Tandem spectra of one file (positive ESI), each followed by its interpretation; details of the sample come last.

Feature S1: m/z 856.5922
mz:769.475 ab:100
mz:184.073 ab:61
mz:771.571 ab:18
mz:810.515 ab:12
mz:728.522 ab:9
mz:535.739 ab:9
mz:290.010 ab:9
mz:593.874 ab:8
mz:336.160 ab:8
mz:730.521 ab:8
Ion formula probably C43H87NO13P+. This ion alone may not settle the call. Retention 7.0 min. Collision energy 23.

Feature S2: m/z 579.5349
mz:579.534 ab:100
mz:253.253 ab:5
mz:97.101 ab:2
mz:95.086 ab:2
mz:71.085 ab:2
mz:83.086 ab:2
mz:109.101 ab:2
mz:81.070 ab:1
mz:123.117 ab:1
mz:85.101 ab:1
Ion formula probably C37H71O4+. Class: Glycerolipids. Estimated probability 0.61. Retention 7.0 min. Collision energy 23.
Peak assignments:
- m/z 71.085 C5H11+
- m/z 81.070 C6H9+
- m/z 83.086 C6H11+
- m/z 85.101 C6H13+
- m/z 95.086 C7H11+
- m/z 97.101 C7H13+
- m/z 109.101 C8H13+
- m/z 123.117 C9H15+
- m/z 253.253 C17H33O+
- m/z 579.534 precursor

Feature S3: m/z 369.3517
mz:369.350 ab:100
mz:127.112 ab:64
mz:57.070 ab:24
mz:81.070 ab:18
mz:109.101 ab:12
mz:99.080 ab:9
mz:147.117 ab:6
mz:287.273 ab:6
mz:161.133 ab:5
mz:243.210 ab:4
Ion formula probably C27H45+. May be an in-source fragment. The spectrum may be mixed. Retention 6.0 min. Collision energy 23.

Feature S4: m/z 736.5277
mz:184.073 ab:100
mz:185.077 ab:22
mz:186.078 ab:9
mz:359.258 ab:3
Ion C42H75NO7P+, likely [M+H]+ of C42H74NO7P; structure open. Class: Glycerophospholipids. Estimated probability 0.82. The spectrum may be mixed. Retention 7.4 min. Collision energy 23.
Peak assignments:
- m/z 184.073 C5H15NO4P+

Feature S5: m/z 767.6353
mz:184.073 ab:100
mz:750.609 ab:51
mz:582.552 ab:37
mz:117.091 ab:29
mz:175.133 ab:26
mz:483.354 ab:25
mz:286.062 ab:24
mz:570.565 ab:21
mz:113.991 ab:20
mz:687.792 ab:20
Mass differences fit NH3 to 750.609. Retention 5.7 min. Collision energy 23.

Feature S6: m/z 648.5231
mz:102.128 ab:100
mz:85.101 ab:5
Tentative formulas, best first: C36H74NO6S+ (72% of fragment height). Retention 6.8 min. Collision energy 23.

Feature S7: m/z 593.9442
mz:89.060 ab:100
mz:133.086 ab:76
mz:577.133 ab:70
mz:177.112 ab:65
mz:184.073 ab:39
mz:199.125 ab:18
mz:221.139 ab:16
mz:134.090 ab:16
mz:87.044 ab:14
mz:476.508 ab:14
Unassigned. The spectrum may be mixed. Retention 5.5 min. Collision energy 23.

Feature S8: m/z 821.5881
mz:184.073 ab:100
Ion formula probably C47H83NO8P+. Retention 7.5 min. Collision energy 23.

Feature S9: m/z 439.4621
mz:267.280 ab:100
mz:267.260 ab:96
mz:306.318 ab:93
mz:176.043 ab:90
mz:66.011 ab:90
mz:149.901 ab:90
Ion formula probably C28H59N2O+. Much of the strong signal is not assigned to this ion. Retention 6.1 min. Collision energy 23.

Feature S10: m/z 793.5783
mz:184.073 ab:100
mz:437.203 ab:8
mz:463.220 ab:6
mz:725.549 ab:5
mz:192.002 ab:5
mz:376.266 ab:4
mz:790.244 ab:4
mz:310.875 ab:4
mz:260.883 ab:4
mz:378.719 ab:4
Tentatively the lipid PC 34:1;O2 (C42H82NO10P, [M+H]+). What was isolated is the M+1 isotope of that ion. Estimated probability 0.69. Retention 6.5 min. Collision energy 23.

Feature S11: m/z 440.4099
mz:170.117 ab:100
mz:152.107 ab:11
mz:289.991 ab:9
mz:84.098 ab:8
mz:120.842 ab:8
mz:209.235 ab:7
Ion formula probably C27H54NO3+. Estimated probability 0.70. Retention 6.4 min. Collision energy 23.
Peak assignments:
- m/z 152.107 C9H14NO+
- m/z 170.117 C9H16NO2+

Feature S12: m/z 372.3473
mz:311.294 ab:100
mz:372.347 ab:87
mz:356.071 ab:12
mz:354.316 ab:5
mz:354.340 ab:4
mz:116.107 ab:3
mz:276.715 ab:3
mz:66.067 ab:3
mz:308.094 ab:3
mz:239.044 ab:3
Ion formula probably C22H46NO3+. Class: Fatty Acyls. This scan alone may not settle the call. Estimated probability 0.88. Retention 5.5 min. Collision energy 23.
Peak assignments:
- m/z 311.294 C20H39O2+ (loss of C2H7NO)
- m/z 372.347 precursor

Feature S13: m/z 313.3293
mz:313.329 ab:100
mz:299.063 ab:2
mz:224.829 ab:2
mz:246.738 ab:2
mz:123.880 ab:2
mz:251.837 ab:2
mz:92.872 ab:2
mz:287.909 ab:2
Ion formula probably C20H42NO+. What was isolated is the M+1 isotope of that ion. Retention 5.7 min. Collision energy 23.

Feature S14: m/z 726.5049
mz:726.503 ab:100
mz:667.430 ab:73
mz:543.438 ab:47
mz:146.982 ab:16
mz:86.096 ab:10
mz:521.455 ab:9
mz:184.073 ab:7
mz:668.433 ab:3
Ion formula probably C38H74NNaO8P+. Class: Glycerophospholipids. Estimated probability 0.87. Retention 6.6 min. Collision energy 23.
Peak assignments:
- m/z 86.096 C5H12N+
- m/z 146.982 C2H5NaO4P+
- m/z 543.438 C33H60NaO4+ (loss of C5H14NO4P)
- m/z 667.430 C35H65NaO8P+ (loss of C3H9N)
- m/z 726.503 precursor

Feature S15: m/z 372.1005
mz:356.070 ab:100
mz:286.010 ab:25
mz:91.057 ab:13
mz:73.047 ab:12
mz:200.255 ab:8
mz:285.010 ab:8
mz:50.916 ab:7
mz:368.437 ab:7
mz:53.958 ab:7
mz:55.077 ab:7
Tentative formulas, best first: C18H18N3O4S+ (40% of fragment height). Retention 6.2 min. Collision energy 23.

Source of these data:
Species: Homo sapiens
Mass spectrometer: Thermo Orbitrap Exploris 240
This injection: time: 24 hours post infection; strain: HFF-hTERT fibroblasts; treatment: HCMV infection (TB40/E-GFP); material: cultured fibroblast cells; chromatography: Reversed phase; Phenomenex Kinetex C18 (100 x 2.1mm,2.6um); sample source: Primary human fibroblast cells (HFF)
Project: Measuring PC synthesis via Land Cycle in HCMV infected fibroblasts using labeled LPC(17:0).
